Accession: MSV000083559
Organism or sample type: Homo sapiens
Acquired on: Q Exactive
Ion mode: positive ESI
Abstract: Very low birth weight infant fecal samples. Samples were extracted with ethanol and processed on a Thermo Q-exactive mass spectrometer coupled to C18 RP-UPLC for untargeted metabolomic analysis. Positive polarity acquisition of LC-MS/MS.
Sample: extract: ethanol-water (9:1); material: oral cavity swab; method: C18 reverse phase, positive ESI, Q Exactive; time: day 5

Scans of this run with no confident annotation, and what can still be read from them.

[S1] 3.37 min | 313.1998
55.0547, 22 = C4H7+
67.0546, 25 = C5H7+
79.0544, 17 = C6H7+
81.0701, 34 = C6H9+
83.0857, 30 = C6H11+
93.0699, 23 = C7H9+
95.0855, 28 = C7H11+
97.1012, 74 = C7H13+
107.0491, 23 = C7H7O+
107.0856, 34 = C8H11+
109.1012, 21 = C8H13+
121.1012, 21 = C9H13+ loss of C8H16O5
125.0961, 100 = C8H13O+ loss of C9H16O4
135.1169, 17 = C10H15+ loss of C7H14O5
153.0910, 17 = C9H13O2+ loss of C8H16O3
189.1121, 76 = C9H17O4+ loss of C8H12O
277.2157, 35
295.2261, 16
Call: Best ion formula, uncertain: C17H29O5+.

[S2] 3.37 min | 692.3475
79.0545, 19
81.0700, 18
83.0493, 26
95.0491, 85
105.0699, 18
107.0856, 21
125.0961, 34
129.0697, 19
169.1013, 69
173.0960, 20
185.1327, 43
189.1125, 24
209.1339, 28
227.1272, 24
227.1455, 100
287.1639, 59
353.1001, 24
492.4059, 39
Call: Small ions: 169.1013 C13H13+, 129.0697 C10H9+, 107.0856 C8H11+, 105.0699 C8H9+, 81.0700 C6H9+, 79.0545 C6H7+.

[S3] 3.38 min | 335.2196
57.0704, 8 = C4H9+
67.0546, 6 = C5H7+
69.0702, 4 = C5H9+
81.0701, 11 = C6H9+
83.0857, 4 = C6H11+
85.0649, 8 = C5H9O+
93.0699, 4 = C7H9+
95.0855, 8 = C7H11+
97.1013, 5 = C7H13+
99.0804, 5 = C6H11O+
107.0856, 4 = C8H11+
109.1012, 5 = C8H13+
125.0960, 8 = C8H13O+
189.1122, 6 = C9H17O4+ loss of C9H15Na
280.2349, 13
301.2003, 5
317.2088, 5 = C18H30NaO3+ loss of H2O
335.2195, 100 = C18H32NaO4+ precursor
Call: Best ion formula, uncertain: C18H32NaO4+.

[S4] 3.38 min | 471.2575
59.0496, 10 = C3H7O+
81.0702, 9 = C6H9+
87.0442, 11 = C4H7O2+
93.0700, 10 = C7H9+
95.0855, 13 = C7H11+
97.1012, 17 = C7H13+
99.0442, 11 = C5H7O2+
107.0854, 14 = C8H11+
125.0961, 30 = C8H13O+
135.1168, 15 = C10H15+
140.0681, 23
145.1010, 10 = C11H13+
163.1119, 26 = C11H15O+
189.1122, 19 = C9H17O4+
227.1278, 100 = C12H19O4+
228.1314, 11
245.1378, 25 = C12H21O5+
453.2487, 15 = C24H37O8+ loss of H2O
Call: Likely formula C24H38O9 ([M+H]+, ion C24H39O9+).

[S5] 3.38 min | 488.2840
93.0699, 4 = C7H9+
95.0855, 7 = C7H11+
97.1012, 9 = C7H13+
107.0856, 7 = C8H11+
121.1011, 4 = C9H13+
125.0960, 15 = C8H13O+
135.1168, 12 = C10H15+
145.1013, 6 = C11H13+
163.1118, 22 = C11H15O+
171.1015, 4 = C9H15O3+
181.1225, 5 = C11H17O2+
189.1121, 14 = C9H17O4+
227.1279, 100 = C12H19O4+
228.1312, 12
245.1382, 28 = C12H21O5+
283.1535, 10 = C15H23O5+
453.2482, 23 = C24H37O8+ loss of H2O + NH3
454.2516, 7
Call: Best ion formula, uncertain: C24H42NO9+. This ion alone may not settle the call.

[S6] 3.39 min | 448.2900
67.0546, 7 = C5H7+
81.0700, 14 = C6H9+
83.0857, 13 = C6H11+
97.1012, 22 = C7H13+
107.0855, 9 = C8H11+
123.1168, 32 = C9H15+
125.0961, 33 = C8H13O+
133.0647, 14 = C9H9O+
133.1012, 13 = C10H13+
171.1018, 8 = C9H15O3+
187.1328, 25 = C10H19O3+
189.1120, 31 = C9H17O4+
227.1279, 100 = C12H19O4+
228.1311, 11
243.1589, 26 = C13H23O4+
245.1381, 40 = C12H21O5+
413.2534, 63 = C22H37O7+ loss of H2O + NH3
414.2572, 17
Call: Best ion formula, uncertain: C22H42NO8+.

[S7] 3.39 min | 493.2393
69.0701, 3 = C5H9+
81.0702, 5 = C6H9+
89.0598, 23 = C4H9O2+
93.0696, 4 = C7H9+
95.0851, 5 = C7H11+
97.0646, 4 = C6H9O+
99.0441, 5 = C5H7O2+
105.0335, 5 = C7H5O+
107.0857, 5 = C8H11+
109.0647, 4 = C7H9O+
123.0800, 3 = C8H11O+
125.0962, 6 = C8H13O+
133.0859, 22 = C6H13O3+
149.0598, 28 = C9H9O2+
193.0848, 4
249.1100, 8 = C12H18NaO4+
267.1204, 4 = C12H20NaO5+
493.2383, 100 = C24H38NaO9+ precursor
Call: Best ion formula, uncertain: C24H38NaO9+.

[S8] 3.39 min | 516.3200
71.0495, 39 = C4H7O+
81.0699, 41 = C6H9+
83.0493, 32 = C5H7O+
83.0856, 33 = C6H11+
93.0697, 46 = C7H9+
95.0855, 48 = C7H11+
97.0649, 35 = C6H9O+
99.0440, 63 = C5H7O2+
107.0854, 58 = C8H11+
109.0650, 45 = C7H9O+
109.1013, 35 = C8H13+
111.0803, 38 = C7H11O+
121.1013, 40 = C9H13+
123.0806, 31 = C8H11O+
125.0960, 77 = C8H13O+
193.1219, 31 = C12H17O2+
227.1278, 100 = C12H19O4+
245.1388, 35 = C12H21O5+
Call: Best ion formula, uncertain: C26H46NO9+.
Ranked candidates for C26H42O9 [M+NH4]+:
  Pseudomonic acid D, CC(=CC(=O)OCCCCC=CCCC(=O)O)CC1OCC(CC2OC2C(C)C(C)O)C(O)C1O 0.43
  something else 0.57

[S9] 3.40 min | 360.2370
71.0858, 55 = C5H11+
81.0700, 57 = C6H9+
93.0700, 50 = C7H9+
95.0856, 70 = C7H11+
97.1011, 51 = C7H13+
99.0805, 59 = C6H11O+
105.0335, 74 = C7H5O+
107.0856, 48 = C8H11+
109.1012, 48 = C8H13+
121.1012, 48 = C9H13+
125.0961, 73 = C8H13O+
149.0597, 75 = C9H9O2+
155.1069, 48 = C9H15O2+
163.0754, 100 = C10H11O2+ loss of C8H23NO4
189.1121, 93 = C9H17O4+ loss of C9H17NO2
209.1171, 76
227.1275, 62 = C12H19O4+ loss of C6H15NO2
307.1900, 57 = C18H27O4+ loss of 2 H2O + NH3
Call: Tentatively the lipid FA 18:3;O4 (C18H30O6, [M+NH4]+).

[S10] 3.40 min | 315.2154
57.0704, 7 = C4H9+
60.0448, 8
67.0546, 8 = C5H7+
71.0858, 6 = C5H11+
81.0700, 15 = C6H9+
93.0699, 7 = C7H9+
95.0856, 15 = C7H11+
99.0805, 5 = C6H11O+
105.0335, 19 = C7H5O+
107.0855, 5 = C8H11+
109.1013, 8 = C8H13+
121.1012, 7 = C9H13+ loss of C8H18O5
123.0803, 7 = C8H11O+ loss of C9H20O4
125.0962, 5 = C8H13O+ loss of C9H18O4
149.0598, 100 = C9H9O2+ loss of C8H22O3
150.0631, 11
279.1954, 10 = C17H27O3+ loss of 2 H2O
279.2314, 9
Call: Likely formula C17H30O5 ([M+H]+, ion C17H31O5+).

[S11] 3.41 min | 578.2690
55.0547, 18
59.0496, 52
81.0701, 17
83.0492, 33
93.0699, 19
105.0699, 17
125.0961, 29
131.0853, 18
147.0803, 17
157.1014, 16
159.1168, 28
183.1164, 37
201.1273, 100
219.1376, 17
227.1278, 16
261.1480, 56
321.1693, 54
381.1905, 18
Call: Small ions: 159.1168 C12H15+, 157.1014 C12H13+, 131.0853 C10H11+, 105.0699 C8H9+, 93.0699 C7H9+, 81.0701 C6H9+, 59.0496 C3H7O+, 55.0547 C4H7+.

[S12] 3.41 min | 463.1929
59.0495, 2 = C3H7O+
81.0701, 3 = C6H9+
89.0599, 2 = C4H9O2+
95.0857, 2 = C7H11+
97.1011, 2 = C7H13+
99.0441, 3 = C5H7O2+
105.0333, 2 = C7H5O+
107.0854, 3 = C8H11+
125.0961, 4 = C8H13O+
147.1169, 2 = C11H15+
149.0596, 5 = C9H9O2+
189.1125, 2 = C9H17O4+
227.1281, 2 = C12H19O4+
233.0781, 6 = C11H14NaO4+
243.0835, 3 = C9H16NaO6+
245.1389, 2 = C12H21O5+
347.1104, 14 = C16H20NaO7+ loss of C6H12O2
463.1929, 100 = C22H32NaO9+ precursor
Call: Best ion formula, uncertain: C22H32NaO9+. This scan alone may not settle the call.

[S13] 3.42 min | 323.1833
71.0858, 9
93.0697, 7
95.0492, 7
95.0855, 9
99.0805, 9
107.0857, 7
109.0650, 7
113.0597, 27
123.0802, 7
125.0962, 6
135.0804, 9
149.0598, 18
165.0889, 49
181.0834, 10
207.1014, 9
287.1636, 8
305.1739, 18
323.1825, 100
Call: Losses from the precursor: H2O to 305.1739, 2 H2O to 287.1636. Small ions: 107.0857 C8H11+, 95.0855 C7H11+, 93.0697 C7H9+, 71.0858 C5H11+. Tentative formulas, best first: C16H28NaO5+ 0.31.

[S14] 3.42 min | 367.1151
69.0702, 11 = C5H9+
71.0858, 8 = C5H11+
81.0699, 13 = C6H9+
89.0598, 12 = C4H9O2+
95.0856, 11 = C7H11+
97.1012, 10 = C7H13+
99.0439, 8 = C5H7O2+
105.0335, 9 = C7H5O+
107.0854, 9 = C8H11+
123.0804, 9 = C8H11O+
135.0439, 12 = C8H7O2+
149.0598, 55 = C9H9O2+
151.0965, 13
159.1169, 10 = C12H15+
183.1016, 9 = C10H15O3+ loss of C9H5NaO3
233.1171, 13 = C14H17O3+ loss of C5H3NaO3
251.1277, 10
367.1153, 100 = C19H20NaO6+ precursor
Call: Best ion formula, uncertain: C19H20NaO6+. This scan alone may not settle the call.

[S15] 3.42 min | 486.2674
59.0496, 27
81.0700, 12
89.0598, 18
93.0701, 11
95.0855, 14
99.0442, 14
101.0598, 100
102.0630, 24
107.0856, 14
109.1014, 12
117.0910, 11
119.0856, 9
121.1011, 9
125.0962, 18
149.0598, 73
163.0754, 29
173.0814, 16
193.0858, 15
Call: Small ions: 121.1011 C9H13+, 119.0856 C9H11+, 109.1014 C8H13+, 107.0856 C8H11+, 95.0855 C7H11+, 93.0701 C7H9+, 89.0598 C4H9O2+, 81.0700 C6H9+, 59.0496 C3H7O+. Often a marker: 89.0598 (polyethylene glycol unit); isomers are possible. Tentative formulas, best first: C24H40NO9+ 0.23.

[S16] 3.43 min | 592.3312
83.0857, 21 = C6H11+
97.1012, 23 = C7H13+
111.0804, 12 = C7H11O+
125.0961, 36 = C8H13O+
143.0702, 11 = C7H11O3+
171.1016, 10 = C9H15O3+
175.0965, 14 = C8H15O4+
189.1121, 33 = C9H17O4+
199.0963, 11 = C10H15O4+
213.1121, 35 = C11H17O4+
227.1279, 100 = C12H19O4+
228.1311, 12
245.1380, 15 = C12H21O5+
369.1904, 12 = C19H29O7+
383.2066, 10 = C20H31O7+
387.2011, 23 = C19H31O8+
401.2168, 14 = C20H33O8+ loss of C8H17NO4
415.2327, 9 = C21H35O8+ loss of C7H15NO4
Call: Best ion formula, uncertain: C28H50NO12+.

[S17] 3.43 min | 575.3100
59.0496, 14 = C3H7O+
83.0856, 34 = C6H11+
97.1012, 35 = C7H13+
107.0854, 17 = C8H11+
111.0804, 20 = C7H11O+
123.0803, 16 = C8H11O+
125.0960, 53 = C8H13O+
143.0703, 17 = C7H11O3+
153.0910, 15 = C9H13O2+
175.0967, 22 = C8H15O4+
189.1120, 41 = C9H17O4+
199.0962, 15 = C10H15O4+
213.1120, 53 = C11H17O4+
227.1278, 100 = C12H19O4+
228.1311, 14
245.1379, 17 = C12H21O5+
387.2014, 22 = C19H31O8+ loss of C9H16O4
401.2169, 14 = C20H33O8+ loss of C8H14O4
Call: Best ion formula, uncertain: C28H47O12+.

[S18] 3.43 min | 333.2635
57.0704, 21 = C4H9+
67.0546, 26 = C5H7+
69.0702, 16 = C5H9+
81.0701, 40 = C6H9+
83.0857, 14 = C6H11+
93.0700, 15 = C7H9+
95.0855, 33 = C7H11+
97.1012, 14 = C7H13+
107.0855, 15 = C8H11+
109.1012, 27 = C8H13+
121.1012, 18 = C9H13+
123.1168, 14 = C9H15+
135.1168, 16 = C10H15+ loss of C8H22O5
149.0598, 100
150.0631, 15
173.1173, 15 = C9H17O3+ loss of C9H20O2
279.2310, 55 = C18H31O2+ loss of 3 H2O
280.2345, 14
Call: Ion formula C18H37O5+; adduct and structure open.

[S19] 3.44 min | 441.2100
59.0496, 34 = C3H7O+
89.0598, 22 = C4H9O2+
93.0700, 8 = C7H9+
95.0855, 9 = C7H11+
99.0440, 11 = C5H7O2+
105.0336, 36 = C7H5O+
107.0857, 10 = C8H11+
109.1013, 7 = C8H13+
115.0390, 12 = C5H7O3+
117.0911, 13 = C6H13O2+
125.0962, 8 = C8H13O+
127.0751, 10 = C7H11O2+
149.0598, 100 = C9H9O2+
150.0632, 9
159.0654, 7 = C7H11O4+
163.0754, 74 = C10H11O2+
173.0812, 15 = C8H13O4+
193.0857, 12 = C11H13O3+
Call: Best ion formula, uncertain: C22H33O9+.

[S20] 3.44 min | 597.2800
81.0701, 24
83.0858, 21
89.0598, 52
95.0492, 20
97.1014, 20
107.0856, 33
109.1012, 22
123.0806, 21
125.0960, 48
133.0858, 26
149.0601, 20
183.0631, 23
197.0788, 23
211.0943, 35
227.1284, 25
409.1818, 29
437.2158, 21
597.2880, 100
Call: Small ions: 109.1012 C8H13+, 107.0856 C8H11+, 97.1014 C7H13+, 89.0598 C4H9O2+, 83.0858 C6H11+, 81.0701 C6H9+. Often a marker: 89.0598 (polyethylene glycol unit); isomers are possible.

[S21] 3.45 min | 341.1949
71.0858, 44 = C5H11+
81.0700, 56 = C6H9+
93.0699, 48 = C7H9+
95.0856, 60 = C7H11+
97.1012, 38 = C7H13+
99.0804, 48 = C6H11O+
107.0855, 70 = C8H11+
109.1012, 39 = C8H13+
121.1012, 40 = C9H13+
123.0804, 39 = C8H11O+
125.0961, 83 = C8H13O+
135.0805, 39 = C9H11O+
149.0597, 70 = C9H9O2+ loss of C9H20O4
153.0910, 100 = C9H13O2+ loss of C9H16O4
163.0754, 43 = C10H11O2+ loss of C8H18O4
189.1120, 46 = C9H17O4+ loss of C9H12O2
289.1792, 39
305.2105, 40
Call: Best ion formula, uncertain: C18H29O6+. This scan alone may not settle the call.

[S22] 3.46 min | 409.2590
55.0548, 3 = C4H7+
57.0704, 4 = C4H9+
69.0702, 12 = C5H9+
71.0858, 3 = C5H11+
81.0700, 3 = C6H9+
83.0857, 6 = C6H11+
85.1011, 3 = C6H13+
89.0597, 19
95.0855, 4 = C7H11+
97.1012, 7 = C7H13+
109.1011, 3 = C8H13+
111.1168, 8 = C8H15+
125.1325, 3 = C9H17+
133.0858, 9
195.1226, 18 = C8H19O5+
269.1345, 4 = C12H22NaO5+ loss of C9H16O
375.3108, 15
409.2571, 100 = C21H38NaO6+ precursor
Call: Best ion formula, uncertain: C21H38NaO6+. This ion alone may not settle the call.

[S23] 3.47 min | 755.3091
67.0546, 36 = C5H7+
79.0545, 41 = C6H7+
81.0701, 33 = C6H9+
83.0493, 28 = C5H7O+
91.0541, 60 = C7H7+
93.0700, 54 = C7H9+
95.0491, 90 = C6H7O+
105.0700, 47 = C8H9+
117.0699, 42 = C9H9+
129.0698, 42 = C10H9+
131.0855, 46 = C10H11+
143.0856, 45 = C11H11+
155.0854, 33 = C12H11+
167.0857, 45 = C13H11+
169.1011, 47 = C13H13+
195.1167, 100 = C15H15+
253.1582, 96 = C18H21O+
755.3014, 26 = C34H52NaO17+ precursor
Call: Best ion formula, uncertain: C34H52NaO17+. This ion alone may not settle the call.

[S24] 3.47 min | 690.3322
67.0546, 17 = C5H7+
91.0542, 14 = C7H7+
93.0699, 11 = C7H9+
95.0492, 34 = C6H7O+
117.0700, 13 = C9H9+
129.0699, 14 = C10H9+
131.0856, 20 = C10H11+
141.0699, 14 = C11H9+
143.0856, 13 = C11H11+
155.0857, 13 = C12H11+
167.0857, 12 = C13H11+
169.1012, 33 = C13H13+
195.1169, 25 = C15H15+
211.1479, 12 = C16H19+
235.1483, 12 = C18H19+
253.1586, 100 = C18H21O+
254.1620, 20
313.1793, 30 = C20H25O3+
Call: Likely formula C32H48O15 ([M+NH4]+, ion C32H52NO15+).

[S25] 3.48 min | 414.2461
57.0704, 34 = C4H9+
69.0702, 32 = C5H9+
81.0701, 44 = C6H9+
83.0857, 37 = C6H11+
85.0650, 31 = C5H9O+
93.0699, 29 = C7H9+
95.0854, 45 = C7H11+
97.1012, 50 = C7H13+
107.0855, 29 = C8H11+
109.1012, 34 = C8H13+
125.0962, 30 = C8H13O+
149.0597, 44 = C9H9O2+
209.1170, 37 = C12H17O3+
221.1174, 37 = C13H17O3+ loss of C6H20NNaO4
263.2362, 34
281.2468, 55
299.2575, 100 = C18H35O3+ loss of CH2NNaO4
379.2086, 33
Call: Best ion formula, uncertain: C19H37NNaO7+. This ion alone may not settle the call.
